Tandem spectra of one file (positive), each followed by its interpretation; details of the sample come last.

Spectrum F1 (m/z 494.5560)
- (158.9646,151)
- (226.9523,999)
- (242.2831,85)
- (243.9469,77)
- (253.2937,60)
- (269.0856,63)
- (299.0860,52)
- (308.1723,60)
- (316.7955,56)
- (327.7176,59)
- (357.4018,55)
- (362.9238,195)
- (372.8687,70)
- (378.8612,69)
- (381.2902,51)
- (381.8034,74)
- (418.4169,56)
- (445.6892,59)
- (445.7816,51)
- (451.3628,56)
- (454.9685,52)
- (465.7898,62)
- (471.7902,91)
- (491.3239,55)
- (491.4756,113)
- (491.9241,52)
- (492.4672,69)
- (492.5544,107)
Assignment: Reads as inorganic or metal-containing ion. This scan alone may not settle the call. Estimated probability 0.57. Retention time: 12.2 min.

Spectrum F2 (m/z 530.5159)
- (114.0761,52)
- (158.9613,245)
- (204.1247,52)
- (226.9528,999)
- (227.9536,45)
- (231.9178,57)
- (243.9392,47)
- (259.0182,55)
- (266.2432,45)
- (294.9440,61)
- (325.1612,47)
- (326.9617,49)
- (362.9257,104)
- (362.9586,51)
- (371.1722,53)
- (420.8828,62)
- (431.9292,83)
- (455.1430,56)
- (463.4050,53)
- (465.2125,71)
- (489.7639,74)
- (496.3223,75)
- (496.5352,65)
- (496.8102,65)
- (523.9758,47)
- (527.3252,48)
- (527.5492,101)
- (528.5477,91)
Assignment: Best ion formula, uncertain: C32H68NO4+. Another ion of the same compound would help confirm this. Retention time: 12.0 min.

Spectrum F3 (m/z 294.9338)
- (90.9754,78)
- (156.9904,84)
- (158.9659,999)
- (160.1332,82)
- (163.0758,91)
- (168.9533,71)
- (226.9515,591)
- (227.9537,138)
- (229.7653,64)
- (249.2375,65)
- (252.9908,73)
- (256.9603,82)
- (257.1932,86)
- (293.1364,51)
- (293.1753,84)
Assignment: Reads as inorganic or metal-containing ion. This scan alone may not settle the call. Estimated probability 0.76. Retention time: 12.5 min.

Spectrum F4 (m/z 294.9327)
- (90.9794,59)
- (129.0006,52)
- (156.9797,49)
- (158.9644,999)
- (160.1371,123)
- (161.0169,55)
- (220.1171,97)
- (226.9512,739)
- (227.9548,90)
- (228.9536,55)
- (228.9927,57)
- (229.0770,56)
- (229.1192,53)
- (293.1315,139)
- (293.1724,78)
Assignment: Reads as inorganic or metal-containing ion. Estimated probability 0.80. Retention time: 12.4 min.

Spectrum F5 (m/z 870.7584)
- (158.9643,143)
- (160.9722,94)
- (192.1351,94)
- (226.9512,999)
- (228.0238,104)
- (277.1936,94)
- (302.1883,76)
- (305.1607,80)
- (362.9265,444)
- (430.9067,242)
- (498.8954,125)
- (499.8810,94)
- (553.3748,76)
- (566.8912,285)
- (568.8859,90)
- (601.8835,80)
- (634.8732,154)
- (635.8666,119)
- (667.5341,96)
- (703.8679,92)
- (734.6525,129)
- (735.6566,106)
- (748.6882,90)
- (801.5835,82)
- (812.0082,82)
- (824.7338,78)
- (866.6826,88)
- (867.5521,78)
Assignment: Best ion formula, uncertain: C55H100NO6+. Much of the strong signal is not assigned to this ion. Retention time: 12.3 min.

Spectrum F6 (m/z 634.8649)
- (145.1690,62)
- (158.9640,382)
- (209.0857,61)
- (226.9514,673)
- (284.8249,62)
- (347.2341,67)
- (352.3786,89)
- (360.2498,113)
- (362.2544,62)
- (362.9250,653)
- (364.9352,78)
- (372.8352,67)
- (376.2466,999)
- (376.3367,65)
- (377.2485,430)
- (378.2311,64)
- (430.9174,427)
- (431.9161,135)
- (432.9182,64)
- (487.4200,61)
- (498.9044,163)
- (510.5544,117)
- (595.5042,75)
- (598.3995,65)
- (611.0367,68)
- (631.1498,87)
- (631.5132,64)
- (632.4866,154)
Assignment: Reads as inorganic or metal-containing ion. This scan alone may not settle the call. Estimated probability 0.74. Retention time: 12.1 min.

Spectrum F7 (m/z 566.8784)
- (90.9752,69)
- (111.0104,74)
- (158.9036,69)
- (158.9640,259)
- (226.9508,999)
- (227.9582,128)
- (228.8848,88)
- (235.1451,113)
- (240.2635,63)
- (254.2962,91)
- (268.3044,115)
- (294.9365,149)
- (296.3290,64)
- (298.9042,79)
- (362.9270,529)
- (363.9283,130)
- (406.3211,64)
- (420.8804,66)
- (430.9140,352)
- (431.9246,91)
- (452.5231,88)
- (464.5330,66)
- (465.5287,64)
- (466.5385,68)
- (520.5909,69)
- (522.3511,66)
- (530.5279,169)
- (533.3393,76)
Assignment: Reads as inorganic or metal-containing ion. Estimated probability 0.80. Retention time: 12.1 min.

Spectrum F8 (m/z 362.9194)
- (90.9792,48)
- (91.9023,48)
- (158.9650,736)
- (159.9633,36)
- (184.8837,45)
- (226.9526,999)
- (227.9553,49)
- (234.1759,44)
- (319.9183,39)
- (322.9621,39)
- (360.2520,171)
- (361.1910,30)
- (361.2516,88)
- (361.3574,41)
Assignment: Reads as inorganic or metal-containing ion. Estimated probability 0.80. Retention time: 12.3 min.

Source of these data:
Source: Cyanobacteria
Acquired on: maXis
Preparation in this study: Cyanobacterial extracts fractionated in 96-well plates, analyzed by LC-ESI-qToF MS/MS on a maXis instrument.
Sample metadata: method: LC-ESI-qToF MS/MS, maXis
Project: Cyanobacteria
Repository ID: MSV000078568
